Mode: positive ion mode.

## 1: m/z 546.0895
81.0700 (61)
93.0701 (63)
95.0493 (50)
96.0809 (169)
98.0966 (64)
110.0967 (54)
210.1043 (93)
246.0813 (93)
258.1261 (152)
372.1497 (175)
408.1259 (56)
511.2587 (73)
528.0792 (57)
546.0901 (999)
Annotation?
Losses from the precursor: H2O to 528.0792. Low-mass fragments fit 110.0967 C7H12N+, 98.0966 C6H12N+, 96.0809 C6H10N+, 95.0493 C6H7O+, 93.0701 C7H9+, 81.0700 C6H9+. Ranked ion formulas (unconfirmed): C16H26N3O14P2+ 0.41. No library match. RT = 8.4 min

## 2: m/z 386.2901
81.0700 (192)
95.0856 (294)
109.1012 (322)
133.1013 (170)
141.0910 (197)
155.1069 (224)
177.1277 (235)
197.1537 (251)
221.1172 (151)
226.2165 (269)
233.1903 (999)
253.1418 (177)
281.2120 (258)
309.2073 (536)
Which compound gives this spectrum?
Best ion formula, uncertain: C21H40NO5+. Estimated probability 0.66. RT = 10.5 min.
Candidates for C21H36O5 [M+NH4]+, with the chance of each: Carboprost, CCCCCC(C)(O)C=CC1C(O)CC(O)C1CC=CCCCC(=O)O, p=0.24; not listed, p=0.76
Peak formulas, by exact mass: m/z 81.0700 C6H9+; m/z 95.0856 C7H11+; m/z 109.1012 C8H13+; m/z 133.1013 C10H13+; m/z 141.0910 C8H13O2+; m/z 155.1069 C9H15O2+; m/z 177.1277 C12H17O+; m/z 197.1537 C12H21O2+; m/z 226.2165 C14H28NO+; m/z 281.2120 C17H29O3+

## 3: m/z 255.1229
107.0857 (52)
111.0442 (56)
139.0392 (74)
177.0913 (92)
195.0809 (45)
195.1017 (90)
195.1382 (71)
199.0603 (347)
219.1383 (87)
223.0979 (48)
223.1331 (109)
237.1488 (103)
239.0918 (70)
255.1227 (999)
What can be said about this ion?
Best ion formula, uncertain: C13H19O5+. Estimated probability 0.61. RT = 7.9 min.
Peak formulas, by exact mass: m/z 107.0857 C8H11+; m/z 111.0442 C6H7O2+; m/z 139.0392 C7H7O3+; m/z 177.0913 C11H13O2+ loss of C2H6O3; m/z 195.1017 C11H15O3+ loss of C2H4O2; m/z 199.0603 C9H11O5+ loss of C4H8; m/z 239.0918 C12H15O5+ loss of CH4; m/z 255.1227 precursor

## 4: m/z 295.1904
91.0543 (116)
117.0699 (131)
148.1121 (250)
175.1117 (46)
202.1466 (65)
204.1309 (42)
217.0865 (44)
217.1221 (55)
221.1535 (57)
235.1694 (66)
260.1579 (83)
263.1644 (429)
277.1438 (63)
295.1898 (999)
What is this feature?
Best ion formula, uncertain: C17H27O4+. This spectrum alone may not be enough to confirm it. Estimated probability 0.72. RT = 6.3 min.
Peak formulas, by exact mass: m/z 91.0543 C7H7+; m/z 117.0699 C9H9+; m/z 175.1117 C12H15O+; m/z 217.1221 C14H17O2+ loss of C3H10O2; m/z 221.1535 C14H21O2+ loss of C3H6O2; m/z 235.1694 C15H23O2+ loss of C2H4O2; m/z 263.1644 C16H23O3+ loss of CH4O; m/z 295.1898 precursor

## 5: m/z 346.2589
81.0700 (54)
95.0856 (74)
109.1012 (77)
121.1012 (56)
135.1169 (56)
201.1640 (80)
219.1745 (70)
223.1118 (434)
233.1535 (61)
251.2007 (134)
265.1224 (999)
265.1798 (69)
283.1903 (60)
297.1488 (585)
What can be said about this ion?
C18H36NO5+; most likely C18H32O5 as [M+NH4]+. No structure assigned. Much of the strong signal is not assigned to this ion. RT = 10.2 min

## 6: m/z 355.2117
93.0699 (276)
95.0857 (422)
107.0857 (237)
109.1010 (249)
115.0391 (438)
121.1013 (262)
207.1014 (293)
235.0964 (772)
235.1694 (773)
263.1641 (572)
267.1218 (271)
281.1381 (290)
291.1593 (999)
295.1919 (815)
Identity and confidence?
Best ion formula, uncertain: C19H31O6+. Estimated probability 0.88. RT = 10.2 min.
Peak formulas, by exact mass: m/z 93.0699 C7H9+; m/z 95.0857 C7H11+; m/z 107.0857 C8H11+; m/z 109.1010 C8H13+; m/z 115.0391 C5H7O3+; m/z 121.1013 C9H13+; m/z 207.1014 C12H15O3+; m/z 235.1694 C15H23O2+; m/z 263.1641 C16H23O3+ loss of C3H8O3; m/z 281.1381 C15H21O5+ loss of C4H10O; m/z 291.1593 C17H23O4+ loss of C2H8O2

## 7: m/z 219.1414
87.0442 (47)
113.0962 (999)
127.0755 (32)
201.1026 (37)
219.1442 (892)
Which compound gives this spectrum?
Ranked ion formulas (unconfirmed): C11H23O2S+ 0.73. If right, neutral C11H22O2S, [M+H]+. Under C11H23O2S+: assigned ions: 113.0962 C7H13O+, 87.0442 C4H7O2+. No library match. RT = 2.4 min

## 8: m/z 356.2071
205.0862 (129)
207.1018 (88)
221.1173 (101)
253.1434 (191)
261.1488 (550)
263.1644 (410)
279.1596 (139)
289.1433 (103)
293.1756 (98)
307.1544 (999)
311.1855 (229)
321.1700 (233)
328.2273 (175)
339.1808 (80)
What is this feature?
Best ion formula, uncertain: C18H30NO6+. Estimated probability 0.87. RT = 9.3 min.
Peak formulas, by exact mass: m/z 207.1018 C12H15O3+; m/z 221.1173 C13H17O3+; m/z 253.1434 C14H21O4+; m/z 261.1488 C16H21O3+ loss of C2H9NO3; m/z 263.1644 C16H23O3+ loss of C2H7NO3; m/z 279.1596 C16H23O4+ loss of C2H7NO2; m/z 289.1433 C17H21O4+ loss of CH9NO2; m/z 293.1756 C17H25O4+ loss of CH5NO2; m/z 307.1544 C17H23O5+ loss of CH7NO; m/z 311.1855 C17H27O5+ loss of CH3NO; m/z 321.1700 C18H25O5+ loss of H2O + NH3; m/z 339.1808 C18H27O6+ loss of NH3

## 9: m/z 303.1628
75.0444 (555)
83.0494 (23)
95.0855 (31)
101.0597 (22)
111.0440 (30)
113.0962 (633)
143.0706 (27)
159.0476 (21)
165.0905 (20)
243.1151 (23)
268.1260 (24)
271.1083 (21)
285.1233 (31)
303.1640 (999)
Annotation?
Ranked ion formulas (unconfirmed): C15H27O4S+ 0.64. If right, neutral C15H26O4S, [M+H]+. Under C15H27O4S+: assigned ions: 143.0706 C7H11O3+, 113.0962 C7H13O+, 111.0440 C6H7O2+, 95.0855 C7H11+, 75.0444 C3H7O2+. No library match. RT = 4.3 min

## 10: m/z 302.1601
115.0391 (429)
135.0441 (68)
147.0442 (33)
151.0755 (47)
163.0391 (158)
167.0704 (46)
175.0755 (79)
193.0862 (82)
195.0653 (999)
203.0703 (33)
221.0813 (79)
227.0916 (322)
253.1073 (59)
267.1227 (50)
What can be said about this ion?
C14H24NO6+; most likely C14H20O6 as [M+NH4]+. No structure assigned. Much of the strong signal is not assigned to this ion. RT = 8.3 min

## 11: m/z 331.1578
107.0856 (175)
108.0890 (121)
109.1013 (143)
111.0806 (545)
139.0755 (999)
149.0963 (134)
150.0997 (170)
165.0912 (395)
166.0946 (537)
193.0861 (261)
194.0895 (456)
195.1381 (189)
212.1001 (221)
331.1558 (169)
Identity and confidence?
Low-mass fragments fit 165.0912 C10H13O2+, 149.0963 C10H13O+, 139.0755 C8H11O2+, 111.0806 C7H11O+, 109.1013 C8H13+, 107.0856 C8H11+. No formula scored well. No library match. RT = 9.4 min

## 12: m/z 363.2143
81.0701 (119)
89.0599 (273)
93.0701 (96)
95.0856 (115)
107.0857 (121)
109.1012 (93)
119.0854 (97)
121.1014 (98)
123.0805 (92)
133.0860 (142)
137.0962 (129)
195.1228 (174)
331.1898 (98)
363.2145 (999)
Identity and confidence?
C19H32NaO5+; most likely C19H32O5 as [M+Na]+. No structure assigned. This ion alone may not settle the call. Estimated probability 0.81. RT = 10.5 min.
Peak formulas, by exact mass: m/z 81.0701 C6H9+; m/z 93.0701 C7H9+; m/z 95.0856 C7H11+; m/z 107.0857 C8H11+; m/z 109.1012 C8H13+; m/z 119.0854 C9H11+; m/z 121.1014 C9H13+; m/z 123.0805 C8H11O+; m/z 137.0962 C9H13O+; m/z 195.1228 C8H19O5+; m/z 363.2145 precursor

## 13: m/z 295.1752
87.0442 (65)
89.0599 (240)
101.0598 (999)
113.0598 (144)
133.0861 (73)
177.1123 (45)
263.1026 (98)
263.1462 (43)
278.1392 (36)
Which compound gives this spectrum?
C13H27O7+; most likely C13H26O7 as [M+H]+. No structure assigned. Estimated probability 0.89. RT = 4.3 min.
Peak formulas, by exact mass: m/z 87.0442 C4H7O2+; m/z 89.0599 C4H9O2+; m/z 101.0598 C5H9O2+; m/z 113.0598 C6H9O2+; m/z 133.0861 C6H13O3+; m/z 177.1123 C8H17O4+

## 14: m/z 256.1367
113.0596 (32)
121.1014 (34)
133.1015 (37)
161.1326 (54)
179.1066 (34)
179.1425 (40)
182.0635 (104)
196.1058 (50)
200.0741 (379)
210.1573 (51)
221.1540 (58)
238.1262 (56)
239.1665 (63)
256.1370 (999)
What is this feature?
C13H22NO2S+; most likely C13H21NO2S as [M+H]+. No structure assigned. Estimated probability 0.86. RT = 8.8 min.
Peak formulas, by exact mass: m/z 113.0596 C6H9O2+; m/z 121.1014 C9H13+; m/z 133.1015 C10H13+; m/z 161.1326 C12H17+ loss of CH5NO2S; m/z 179.1066 C11H15O2+ loss of C2H7NS; m/z 179.1425 C12H19O+ loss of CH3NOS; m/z 182.0635 C9H12NOS+ loss of C4H10O; m/z 200.0741 C9H14NO2S+ loss of C4H8; m/z 238.1262 C13H20NOS+ loss of H2O; m/z 256.1370 precursor

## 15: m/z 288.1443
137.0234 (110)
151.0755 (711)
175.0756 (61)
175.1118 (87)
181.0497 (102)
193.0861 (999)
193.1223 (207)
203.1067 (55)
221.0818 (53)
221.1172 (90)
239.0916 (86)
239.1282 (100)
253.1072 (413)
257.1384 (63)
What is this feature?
Best ion formula, uncertain: C13H22NO6+. Estimated probability 0.81. RT = 6.8 min.
Peak formulas, by exact mass: m/z 137.0234 C7H5O3+; m/z 151.0755 C9H11O2+; m/z 175.0756 C11H11O2+; m/z 175.1118 C12H15O+; m/z 193.0861 C11H13O3+ loss of C2H9NO3; m/z 193.1223 C12H17O2+ loss of CH5NO4; m/z 221.0818 C12H13O4+ loss of CH9NO2; m/z 239.0916 C12H15O5+ loss of CH7NO; m/z 253.1072 C13H17O5+ loss of H2O + NH3

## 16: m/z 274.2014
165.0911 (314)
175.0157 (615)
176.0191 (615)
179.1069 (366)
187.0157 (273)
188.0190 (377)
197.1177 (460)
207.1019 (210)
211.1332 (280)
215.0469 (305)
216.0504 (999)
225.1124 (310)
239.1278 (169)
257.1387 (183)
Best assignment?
Best ion formula, uncertain: C14H28NO4+. A better scan would help confirm this. Much of the strong signal is not assigned to this ion. RT = 7.5 min

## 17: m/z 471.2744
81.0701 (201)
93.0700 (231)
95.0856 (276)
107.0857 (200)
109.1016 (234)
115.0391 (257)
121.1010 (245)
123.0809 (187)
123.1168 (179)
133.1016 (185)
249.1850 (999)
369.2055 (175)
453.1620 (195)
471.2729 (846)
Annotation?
Best ion formula, uncertain: C28H39O6+. Estimated probability 0.81. RT = 10.6 min.
Peak formulas, by exact mass: m/z 81.0701 C6H9+; m/z 93.0700 C7H9+; m/z 95.0856 C7H11+; m/z 107.0857 C8H11+; m/z 109.1016 C8H13+; m/z 115.0391 C5H7O3+; m/z 121.1010 C9H13+; m/z 123.0809 C8H11O+; m/z 123.1168 C9H15+; m/z 133.1016 C10H13+; m/z 249.1850 C16H25O2+; m/z 369.2055 C23H29O4+; m/z 471.2729 precursor

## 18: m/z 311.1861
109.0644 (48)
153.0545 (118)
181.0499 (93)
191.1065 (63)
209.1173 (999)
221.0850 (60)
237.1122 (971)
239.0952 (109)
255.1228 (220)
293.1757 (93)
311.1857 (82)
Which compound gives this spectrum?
C17H27O5+; most likely C17H26O5 as [M+H]+. No structure assigned. Estimated probability 0.83. RT = 0.5 min.
Peak formulas, by exact mass: m/z 109.0644 C7H9O+; m/z 153.0545 C8H9O3+; m/z 181.0499 C9H9O4+; m/z 191.1065 C12H15O2+; m/z 209.1173 C12H17O3+; m/z 237.1122 C13H17O4+ loss of C4H10O; m/z 255.1228 C13H19O5+ loss of C4H8; m/z 293.1757 C17H25O4+ loss of H2O; m/z 311.1857 precursor

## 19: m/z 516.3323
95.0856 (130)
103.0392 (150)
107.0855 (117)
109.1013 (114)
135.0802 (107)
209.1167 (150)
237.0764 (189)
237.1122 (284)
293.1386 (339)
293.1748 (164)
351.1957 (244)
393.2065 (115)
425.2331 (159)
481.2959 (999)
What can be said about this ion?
Best ion formula, uncertain: C30H46NO6+. Estimated probability 0.81. RT = 10.6 min.
Peak formulas, by exact mass: m/z 95.0856 C7H11+; m/z 103.0392 C4H7O3+; m/z 107.0855 C8H11+; m/z 109.1013 C8H13+; m/z 135.0802 C9H11O+; m/z 209.1167 C12H17O3+; m/z 237.0764 C12H13O5+; m/z 237.1122 C13H17O4+; m/z 293.1386 C16H21O5+; m/z 293.1748 C17H25O4+; m/z 481.2959 C30H41O5+ loss of H2O + NH3

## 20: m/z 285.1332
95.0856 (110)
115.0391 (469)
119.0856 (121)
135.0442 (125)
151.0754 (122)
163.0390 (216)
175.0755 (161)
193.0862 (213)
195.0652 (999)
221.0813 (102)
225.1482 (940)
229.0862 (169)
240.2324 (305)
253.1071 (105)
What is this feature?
Best ion formula, uncertain: C14H21O6+. Estimated probability 0.59. RT = 8.4 min.
Peak formulas, by exact mass: m/z 95.0856 C7H11+; m/z 115.0391 C5H7O3+; m/z 119.0856 C9H11+; m/z 135.0442 C8H7O2+; m/z 151.0754 C9H11O2+; m/z 175.0755 C11H11O2+; m/z 193.0862 C11H13O3+ loss of C3H8O3; m/z 195.0652 C10H11O4+ loss of C4H10O2; m/z 221.0813 C12H13O4+ loss of C2H8O2; m/z 253.1071 C13H17O5+ loss of CH4O

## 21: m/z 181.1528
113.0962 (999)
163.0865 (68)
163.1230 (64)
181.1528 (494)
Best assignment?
No formula scored well. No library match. RT = 2.1 min

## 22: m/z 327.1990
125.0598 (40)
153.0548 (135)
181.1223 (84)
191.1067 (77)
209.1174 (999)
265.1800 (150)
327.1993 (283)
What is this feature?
Ranked ion formulas (unconfirmed): C18H31O3S+ 0.66. Under C18H31O3S+: fragment formulas: 265.1800 C16H25O3+, 209.1174 C12H17O3+, 191.1067 C12H15O2+, 181.1223 C11H17O2+, 153.0548 C8H9O3+. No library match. RT = 6.5 min

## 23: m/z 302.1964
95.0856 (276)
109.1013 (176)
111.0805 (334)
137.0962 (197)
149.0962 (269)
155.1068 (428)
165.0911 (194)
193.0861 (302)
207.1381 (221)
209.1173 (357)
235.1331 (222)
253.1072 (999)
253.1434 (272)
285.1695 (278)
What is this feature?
Best ion formula, uncertain: C15H28NO5+. Estimated probability 0.81. RT = 7.7 min.
Peak formulas, by exact mass: m/z 95.0856 C7H11+; m/z 109.1013 C8H13+; m/z 111.0805 C7H11O+; m/z 137.0962 C9H13O+; m/z 149.0962 C10H13O+; m/z 155.1068 C9H15O2+; m/z 165.0911 C10H13O2+; m/z 207.1381 C13H19O2+ loss of C2H9NO3; m/z 209.1173 C12H17O3+ loss of C3H11NO2; m/z 235.1331 C14H19O3+ loss of CH9NO2; m/z 253.1434 C14H21O4+ loss of CH7NO; m/z 285.1695 C15H25O5+ loss of NH3

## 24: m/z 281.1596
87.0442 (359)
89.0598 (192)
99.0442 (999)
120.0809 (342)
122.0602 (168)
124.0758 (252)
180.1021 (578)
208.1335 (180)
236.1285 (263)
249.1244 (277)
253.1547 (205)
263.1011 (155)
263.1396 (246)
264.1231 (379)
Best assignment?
Low-mass fragments fit 124.0758 C7H10NO+, 122.0602 C7H8NO+, 120.0809 C8H10N+, 89.0598 C4H9O2+, 87.0442 C4H7O2+. Often a marker: 120.0809 (phenylalanine immonium), 89.0598 (polyethylene glycol unit); isomers are possible. No formula scored well. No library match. RT = 3.8 min

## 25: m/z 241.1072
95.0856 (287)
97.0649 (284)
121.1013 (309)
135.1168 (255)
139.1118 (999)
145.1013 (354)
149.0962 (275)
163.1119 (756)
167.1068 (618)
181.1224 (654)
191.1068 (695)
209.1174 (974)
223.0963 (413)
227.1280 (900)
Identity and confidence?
C12H17O5+; most likely C12H16O5 as [M+H]+. No structure assigned. Estimated probability 0.84. RT = 8.7 min.
Candidates for C12H16O5 [M+H]+, with the chance of each: CMPF, CCCc1oc(CCC(=O)O)c(C(=O)O)c1C, p=0.16; (4-Hexyl-2,5-dioxo-2,5-dihydro-3-furanyl)acetic acid, CCCCCCC1=C(CC(=O)O)C(=O)OC1=O, p=0.05; not listed, p=0.79
Peak formulas, by exact mass: m/z 95.0856 C7H11+; m/z 97.0649 C6H9O+; m/z 121.1013 C9H13+; m/z 135.1168 C10H15+; m/z 139.1118 C9H15O+; m/z 145.1013 C11H13+ loss of CH4O5; m/z 149.0962 C10H13O+ loss of C2H4O4; m/z 163.1119 C11H15O+ loss of CH2O4; m/z 167.1068 C10H15O2+ loss of C2H2O3; m/z 223.0963 C12H15O4+ loss of H2O

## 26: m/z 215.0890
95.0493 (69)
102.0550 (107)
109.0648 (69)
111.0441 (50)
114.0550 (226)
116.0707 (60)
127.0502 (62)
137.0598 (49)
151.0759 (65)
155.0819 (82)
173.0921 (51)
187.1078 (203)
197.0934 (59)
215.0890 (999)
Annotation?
Low-mass fragments fit 173.0921 C7H13N2O3+, 155.0819 C7H11N2O2+. No formula scored well. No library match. RT = 1.5 min

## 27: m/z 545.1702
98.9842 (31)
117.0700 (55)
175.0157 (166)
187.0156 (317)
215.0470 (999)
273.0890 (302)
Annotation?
Ranked ion formulas (unconfirmed): C24H35O10P2+ 0.67; C18H34NaO17+ 0.27. If right, neutral C24H34O10P2, [M+H]+. Under C24H35O10P2+: fragments: 273.0890 C12H18O5P+, 215.0470 C9H12O4P+, 187.0156 C7H8O4P+, 175.0157 C6H8O4P+, 117.0700 C9H9+. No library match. RT = 7.3 min

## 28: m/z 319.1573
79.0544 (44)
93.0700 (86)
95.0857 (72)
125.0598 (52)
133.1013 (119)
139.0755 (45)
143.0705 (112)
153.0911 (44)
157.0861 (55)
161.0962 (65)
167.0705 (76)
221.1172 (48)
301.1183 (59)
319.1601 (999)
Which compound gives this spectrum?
Low-mass fragments fit 157.0861 C8H13O3+, 153.0911 C9H13O2+, 143.0705 C7H11O3+, 139.0755 C8H11O2+, 133.1013 C10H13+, 125.0598 C7H9O2+, 95.0857 C7H11+, 93.0700 C7H9+, 79.0544 C6H7+. Ranked ion formulas (unconfirmed): C15H27O5S+ 0.47. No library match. RT = 2.8 min

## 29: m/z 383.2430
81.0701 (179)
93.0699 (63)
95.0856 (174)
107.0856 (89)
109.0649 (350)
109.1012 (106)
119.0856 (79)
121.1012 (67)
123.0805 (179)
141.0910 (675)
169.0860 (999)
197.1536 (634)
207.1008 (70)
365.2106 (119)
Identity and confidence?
Best ion formula, uncertain: C21H35O6+. Estimated probability 0.54. RT = 10.5 min.
Peak formulas, by exact mass: m/z 81.0701 C6H9+; m/z 93.0699 C7H9+; m/z 95.0856 C7H11+; m/z 107.0856 C8H11+; m/z 109.0649 C7H9O+; m/z 109.1012 C8H13+; m/z 119.0856 C9H11+; m/z 121.1012 C9H13+; m/z 123.0805 C8H11O+; m/z 141.0910 C8H13O2+; m/z 169.0860 C9H13O3+; m/z 197.1536 C12H21O2+; m/z 207.1008 C12H15O3+

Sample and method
Source given for the study: Ocean Environmental Samples
MS platform: Q Exactive
Method: Q Exactive LC-MS
Project: 220420 PlumesBlooms EnvMetabOrbi
